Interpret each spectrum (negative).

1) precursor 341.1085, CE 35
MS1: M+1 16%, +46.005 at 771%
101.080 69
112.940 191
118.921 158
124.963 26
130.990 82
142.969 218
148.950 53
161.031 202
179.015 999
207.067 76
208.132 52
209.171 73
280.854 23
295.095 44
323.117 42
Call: Best ion formula, uncertain: C12H21O11-. This ion alone may not settle the call. RT 18.4 min.

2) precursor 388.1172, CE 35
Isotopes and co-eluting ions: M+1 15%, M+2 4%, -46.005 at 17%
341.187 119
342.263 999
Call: Best ion formula, uncertain: C13H23O13-. The selected precursor is its M+1 isotope peak. RT 18.4 min.

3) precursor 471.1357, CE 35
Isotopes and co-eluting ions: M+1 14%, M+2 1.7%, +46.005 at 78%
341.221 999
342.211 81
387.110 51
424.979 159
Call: Best ion formula, uncertain: C17H27O15-. This ion alone may not settle the call. Some main peaks are unassigned, so the spectrum may be mixed. RT 18.4 min.

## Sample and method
Listed for the study as a whole: Petroselinum crispum, blank sample
MS platform: LTQ-FT (Thermo Fisher Scientific)
This injection: cultivar: Paramount; organism: Petroselinum crispum; tissue: root
Study: LC-MS analysis of parsley
